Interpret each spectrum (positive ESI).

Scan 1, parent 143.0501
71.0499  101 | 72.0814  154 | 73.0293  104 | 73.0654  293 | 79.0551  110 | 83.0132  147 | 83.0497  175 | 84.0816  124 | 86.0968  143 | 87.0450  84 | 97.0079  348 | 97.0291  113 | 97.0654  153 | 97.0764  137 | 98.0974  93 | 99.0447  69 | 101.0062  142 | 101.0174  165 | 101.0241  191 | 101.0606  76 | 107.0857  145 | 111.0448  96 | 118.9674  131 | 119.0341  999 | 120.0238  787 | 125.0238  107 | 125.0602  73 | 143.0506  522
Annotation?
Precursor loses C2H6O to 97.0079. Small ions: 97.0764 C5H9N2+. Observed at 7.9 min.

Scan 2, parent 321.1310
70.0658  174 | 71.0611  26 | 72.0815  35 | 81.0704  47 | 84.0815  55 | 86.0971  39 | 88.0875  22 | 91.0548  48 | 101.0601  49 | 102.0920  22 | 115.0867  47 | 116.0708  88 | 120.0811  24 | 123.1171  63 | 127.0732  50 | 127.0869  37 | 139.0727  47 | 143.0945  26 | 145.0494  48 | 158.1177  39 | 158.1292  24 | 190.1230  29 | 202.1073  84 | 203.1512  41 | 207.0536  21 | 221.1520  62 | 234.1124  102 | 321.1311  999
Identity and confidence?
Small ions: 158.1292 C7H16N3O+, 158.1177 C8H16NO2+, 127.0869 C6H11N2O+, 123.1171 C9H15+, 120.0811 C8H10N+, 116.0708 C5H10NO2+, 115.0867 C5H11N2O+, 102.0920 C5H12NO+, 101.0601 C5H9O2+, 91.0548 C7H7+, 88.0875 C3H10N3+, 86.0971 C5H12N+, 84.0815 C5H10N+, 81.0704 C6H9+, 72.0815 C4H10N+, 71.0611 C3H7N2+, 70.0658 C4H8N+. Commonly read as 91.0548 (benzyl or tropylium), 86.0971 (leucine or isoleucine immonium), 84.0815 (lysine or pipecolate immonium), though other structures fit. Observed at 7.9 min.

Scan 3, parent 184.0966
71.0499  67 C4H7O+ | 79.0219  74 | 80.0501  55 C5H6N+ | 81.0706  62 C6H9+ | 84.0451  257 C4H6NO+ | 84.0814  90 C5H10N+ | 85.0290  679 C4H5O2+ loss of C5H9NO | 88.0398  128 C3H6NO2+ loss of C6H8O | 96.0447  61 C5H6NO+ loss of C4H8O2 | 96.0811  77 C6H10N+ loss of C3H4O3 | 98.0605  126 C5H8NO+ loss of C4H6O2 | 114.0553  999 C5H8NO2+ loss of C4H6O | 116.0710  56 C5H10NO2+ loss of C4H4O | 123.0809  86 C8H11O+ loss of CH3NO2 | 126.0552  764 C6H8NO2+ loss of C3H6O | 126.0914  288 C7H12NO+ loss of C2H2O2 | 127.0393  79 C6H7O3+ loss of C3H7N | 127.0733  55 | 134.9197  77 | 138.0551  75 C7H8NO2+ loss of C2H6O | 140.0708  98 C7H10NO2+ loss of C2H4O | 144.0657  176 C6H10NO3+ loss of C3H4 | 150.9686  109 | 152.9305  81 | 155.0763  81 | 158.0604  56 | 168.0654  71 C8H10NO3+ loss of CH4 | 168.1020  64
Best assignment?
Tentative composition C9H14NO3+. Estimated probability 0.77. Observed at 7.9 min.

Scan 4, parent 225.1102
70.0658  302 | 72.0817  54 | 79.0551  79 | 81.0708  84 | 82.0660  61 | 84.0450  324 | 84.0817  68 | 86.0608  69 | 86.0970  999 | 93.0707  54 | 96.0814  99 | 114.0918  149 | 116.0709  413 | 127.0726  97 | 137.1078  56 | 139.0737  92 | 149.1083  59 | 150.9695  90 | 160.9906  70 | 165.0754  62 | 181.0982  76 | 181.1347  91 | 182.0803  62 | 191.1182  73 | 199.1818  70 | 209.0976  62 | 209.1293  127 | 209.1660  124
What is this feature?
Small ions: 116.0709 C5H10NO2+, 114.0918 C6H12NO+, 96.0814 C6H10N+, 86.0970 C5H12N+, 86.0608 C4H8NO+, 70.0658 C4H8N+. Commonly read as 86.0970 (leucine or isoleucine immonium), 70.0658 (proline immonium), though other structures fit. Observed at 7.9 min.

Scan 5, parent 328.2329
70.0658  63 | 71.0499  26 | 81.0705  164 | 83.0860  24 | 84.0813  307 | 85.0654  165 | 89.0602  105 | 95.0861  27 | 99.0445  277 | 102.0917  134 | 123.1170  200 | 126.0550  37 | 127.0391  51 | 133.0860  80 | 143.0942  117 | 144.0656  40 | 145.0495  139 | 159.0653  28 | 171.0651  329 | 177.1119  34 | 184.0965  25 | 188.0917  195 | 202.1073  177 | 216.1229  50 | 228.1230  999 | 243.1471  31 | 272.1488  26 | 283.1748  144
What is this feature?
Precursor loses C2H7N to 283.1748. Small ions: 127.0391 C6H7O3+, 123.1170 C9H15+, 102.0917 C5H12NO+, 99.0445 C5H7O2+, 89.0602 C4H9O2+, 85.0654 C5H9O+, 84.0813 C5H10N+, 81.0705 C6H9+, 70.0658 C4H8N+. Commonly read as 84.0813 (lysine or pipecolate immonium), though other structures fit. Observed at 7.9 min.

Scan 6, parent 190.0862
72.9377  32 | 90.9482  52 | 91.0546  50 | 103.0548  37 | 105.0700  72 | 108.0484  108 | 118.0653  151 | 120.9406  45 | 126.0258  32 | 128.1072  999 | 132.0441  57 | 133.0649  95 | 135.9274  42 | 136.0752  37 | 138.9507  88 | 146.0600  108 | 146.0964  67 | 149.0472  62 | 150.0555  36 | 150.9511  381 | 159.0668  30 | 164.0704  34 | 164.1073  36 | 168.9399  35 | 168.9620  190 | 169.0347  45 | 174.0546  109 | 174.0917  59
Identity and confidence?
Tentative composition C11H12NO2+. Some main peaks are unassigned, so the spectrum may be mixed. Observed at 7.9 min.

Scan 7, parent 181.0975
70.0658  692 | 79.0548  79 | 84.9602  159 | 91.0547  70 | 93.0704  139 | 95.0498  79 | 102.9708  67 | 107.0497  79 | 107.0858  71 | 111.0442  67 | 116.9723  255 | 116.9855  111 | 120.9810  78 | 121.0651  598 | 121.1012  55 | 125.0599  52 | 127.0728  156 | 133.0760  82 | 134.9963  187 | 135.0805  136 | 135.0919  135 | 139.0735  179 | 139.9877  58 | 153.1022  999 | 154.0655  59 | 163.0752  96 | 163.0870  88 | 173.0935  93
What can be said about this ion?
Precursor loses CO to 153.1022, CH2O2 to 135.0919. Candidate ion formulas, none certain: C9H13N2O2+ (60% of fragment height). If C9H13N2O2+: assigned ions: 163.0870 C9H11N2O+, 153.1022 C8H13N2O+, 135.0919 C8H11N2+, 133.0760 C8H9N2+, 125.0599 C7H9O2+, 121.0651 C8H9O+, 111.0442 C6H7O2+, 107.0858 C8H11+, 107.0497 C7H7O+, 95.0498 C6H7O+, 93.0704 C7H9+, 91.0547 C7H7+, 79.0548 C6H7+, 70.0658 C4H8N+. Observed at 7.9 min.

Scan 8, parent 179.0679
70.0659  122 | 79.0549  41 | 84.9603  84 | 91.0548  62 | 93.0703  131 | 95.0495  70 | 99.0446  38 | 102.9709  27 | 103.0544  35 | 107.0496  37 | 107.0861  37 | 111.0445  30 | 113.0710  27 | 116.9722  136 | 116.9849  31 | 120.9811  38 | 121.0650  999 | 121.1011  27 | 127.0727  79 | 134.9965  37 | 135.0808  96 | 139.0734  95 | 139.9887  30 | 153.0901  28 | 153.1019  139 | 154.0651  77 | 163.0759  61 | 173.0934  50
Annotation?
Small ions: 95.0495 C6H7O+, 93.0703 C7H9+. Observed at 8.0 min.

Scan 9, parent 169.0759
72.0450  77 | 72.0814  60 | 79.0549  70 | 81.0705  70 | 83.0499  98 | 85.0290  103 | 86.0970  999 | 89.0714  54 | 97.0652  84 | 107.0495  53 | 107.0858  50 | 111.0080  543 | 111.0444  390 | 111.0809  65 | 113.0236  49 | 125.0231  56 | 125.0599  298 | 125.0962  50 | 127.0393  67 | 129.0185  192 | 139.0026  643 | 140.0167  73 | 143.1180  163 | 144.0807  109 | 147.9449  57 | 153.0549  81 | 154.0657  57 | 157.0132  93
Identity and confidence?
Tentative composition C11H9N2+. Possibly formed in the source. Some main peaks are unassigned, so the spectrum may be mixed. Observed at 8.0 min.

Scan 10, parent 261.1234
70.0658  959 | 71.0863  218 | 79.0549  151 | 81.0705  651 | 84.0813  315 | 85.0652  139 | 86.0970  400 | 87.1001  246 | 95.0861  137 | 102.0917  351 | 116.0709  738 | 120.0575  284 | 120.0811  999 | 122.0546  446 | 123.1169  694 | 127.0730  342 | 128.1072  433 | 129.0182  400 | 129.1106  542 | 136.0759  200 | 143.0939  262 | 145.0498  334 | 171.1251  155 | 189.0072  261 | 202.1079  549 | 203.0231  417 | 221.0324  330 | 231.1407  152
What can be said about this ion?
Likely formula C14H16N2O3 ([M+H]+, ion C14H17N2O3+). Observed at 8.0 min.

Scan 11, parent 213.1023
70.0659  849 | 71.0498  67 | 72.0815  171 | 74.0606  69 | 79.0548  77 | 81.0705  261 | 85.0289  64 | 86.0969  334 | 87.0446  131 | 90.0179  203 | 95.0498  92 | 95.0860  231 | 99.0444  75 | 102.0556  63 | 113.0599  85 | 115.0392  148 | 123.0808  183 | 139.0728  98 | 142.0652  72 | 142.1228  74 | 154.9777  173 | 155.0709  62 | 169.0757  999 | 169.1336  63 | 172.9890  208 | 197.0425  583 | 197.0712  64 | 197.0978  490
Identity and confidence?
Likely formula C13H12N2O ([M+H]+, ion C13H13N2O+). Observed at 8.1 min.

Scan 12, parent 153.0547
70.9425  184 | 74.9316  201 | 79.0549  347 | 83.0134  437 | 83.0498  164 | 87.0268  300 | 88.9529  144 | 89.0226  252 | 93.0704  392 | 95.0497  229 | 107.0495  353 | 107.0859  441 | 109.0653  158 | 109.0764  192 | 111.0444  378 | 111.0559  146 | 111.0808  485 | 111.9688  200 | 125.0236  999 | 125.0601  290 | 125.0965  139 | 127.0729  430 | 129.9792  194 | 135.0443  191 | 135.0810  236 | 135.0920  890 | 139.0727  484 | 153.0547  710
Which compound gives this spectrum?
Composition C8H9O3+; not identified further. Observed at 8.1 min.

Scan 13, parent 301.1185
70.0658  262 C4H8N+ | 80.0501  215 C5H6N+ | 81.0705  196 C6H9+ | 98.0605  109 C5H8NO+ | 114.0552  65 C5H8NO2+ | 116.0709  323 C5H10NO2+ | 124.0759  457 C7H10NO+ | 126.0373  62 | 130.0652  221 C9H8N+ | 138.0372  392 | 142.0863  550 C7H12NO2+ | 156.0477  51 | 160.0968  108 | 170.0599  72 C11H8NO+ | 185.0710  174 C11H9N2O+ | 195.0587  86 | 211.0866  336 C13H11N2O+ loss of C3H6O3 | 213.0664  44 C12H9N2O2+ loss of C4H8O2 | 235.0863  87 C15H11N2O+ loss of CH6O3 | 239.0814  205 C14H11N2O2+ loss of C2H6O2 | 243.0797  67 | 247.0866  82 C16H11N2O+ loss of 3 H2O | 255.0795  162 | 265.0966  56 | 273.0903  295 | 283.1075  999 | 284.1029  75 | 301.1198  102 C16H17N2O4+ precursor
Identity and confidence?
Tentative composition C16H17N2O4+. Estimated probability 0.51. Observed at 8.1 min.
Chance of each structure for C16H16N2O4 [M+H]+: 3,4,5-trihydroxy-1-(9H-pyrido[3,4-b]indol-1-yl)pentan-1-one, O=C(CC(O)C(O)CO)c1nccc2c1[nH]c1ccccc12: 0.18; other: 0.82

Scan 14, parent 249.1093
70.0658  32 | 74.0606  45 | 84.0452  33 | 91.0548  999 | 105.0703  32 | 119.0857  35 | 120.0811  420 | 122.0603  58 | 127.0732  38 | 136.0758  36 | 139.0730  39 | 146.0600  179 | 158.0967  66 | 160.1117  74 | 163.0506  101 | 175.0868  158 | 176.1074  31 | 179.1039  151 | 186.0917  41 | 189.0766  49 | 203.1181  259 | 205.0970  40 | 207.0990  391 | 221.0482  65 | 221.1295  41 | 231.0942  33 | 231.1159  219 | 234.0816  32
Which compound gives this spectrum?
Precursor loses C2H2O to 207.0990. Small ions: 91.0548 C7H7+. Commonly read as 91.0548 (benzyl or tropylium), though other structures fit. Observed at 8.2 min.

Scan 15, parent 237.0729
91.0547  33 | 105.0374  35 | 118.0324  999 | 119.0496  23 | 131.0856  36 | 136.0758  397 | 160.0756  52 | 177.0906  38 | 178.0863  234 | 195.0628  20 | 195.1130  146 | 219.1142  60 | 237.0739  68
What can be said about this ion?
Small ions: 160.0756 C10H10NO+. Observed at 8.2 min.

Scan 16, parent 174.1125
73.0655  28 | 86.0969  24 | 100.0762  999 C5H10NO+ loss of C3H6O2 | 101.0795  384 | 102.0807  431 | 115.0759  37 | 116.0791  30 | 117.0800  85 | 130.0654  143 | 135.0918  69 | 146.0965  23 | 148.0754  33 | 152.9892  36 | 158.0602  45 | 161.0472  48
Identity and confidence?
Likely formula C8H15NO3 ([M+H]+, ion C8H16NO3+). Estimated probability 0.78. Observed at 8.2 min.

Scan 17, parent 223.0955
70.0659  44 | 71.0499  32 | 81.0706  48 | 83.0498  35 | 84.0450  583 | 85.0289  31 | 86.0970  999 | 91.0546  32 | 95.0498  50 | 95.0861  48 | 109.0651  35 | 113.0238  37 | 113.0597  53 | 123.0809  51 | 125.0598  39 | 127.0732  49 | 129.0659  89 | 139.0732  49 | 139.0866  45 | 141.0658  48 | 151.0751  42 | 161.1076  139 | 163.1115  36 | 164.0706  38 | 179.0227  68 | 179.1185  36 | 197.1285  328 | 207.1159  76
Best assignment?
Small ions: 129.0659 C5H9N2O2+, 123.0809 C8H11O+, 113.0597 C6H9O2+, 86.0970 C5H12N+, 84.0450 C4H6NO+. Commonly read as 86.0970 (leucine or isoleucine immonium), 84.0450 (glutamate or glutamine fragment), though other structures fit. Observed at 8.2 min.

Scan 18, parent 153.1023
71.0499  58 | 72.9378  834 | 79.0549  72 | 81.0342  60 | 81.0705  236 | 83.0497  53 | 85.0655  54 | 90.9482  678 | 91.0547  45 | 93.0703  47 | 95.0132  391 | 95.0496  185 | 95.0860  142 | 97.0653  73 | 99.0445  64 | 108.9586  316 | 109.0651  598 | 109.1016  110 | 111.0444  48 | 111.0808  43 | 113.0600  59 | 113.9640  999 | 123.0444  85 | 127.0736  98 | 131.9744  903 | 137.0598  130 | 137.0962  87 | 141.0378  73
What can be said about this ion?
Tentative composition C8H13N2O+. This spectrum alone may not be enough to confirm it. Some main peaks are unassigned, so the spectrum may be mixed. Observed at 8.2 min.

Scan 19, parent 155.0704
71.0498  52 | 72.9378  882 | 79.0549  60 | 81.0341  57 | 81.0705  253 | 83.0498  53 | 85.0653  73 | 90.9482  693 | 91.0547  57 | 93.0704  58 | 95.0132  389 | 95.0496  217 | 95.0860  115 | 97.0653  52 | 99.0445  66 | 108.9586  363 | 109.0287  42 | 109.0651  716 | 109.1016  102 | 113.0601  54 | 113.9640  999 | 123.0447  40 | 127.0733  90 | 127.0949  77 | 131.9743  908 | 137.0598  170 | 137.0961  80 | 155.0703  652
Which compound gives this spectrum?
Composition C8H11O3+; not identified further. Some main peaks are unassigned, so the spectrum may be mixed. Observed at 8.2 min.

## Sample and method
Organisms in the study include: Fungi, Bacteria, Eukaryota
Preparation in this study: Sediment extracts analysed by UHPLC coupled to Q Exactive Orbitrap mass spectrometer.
Method: UHPLC Q Exactive Orbitrap
Material: ocean sediment
Project: Ocean Sediments
Accession: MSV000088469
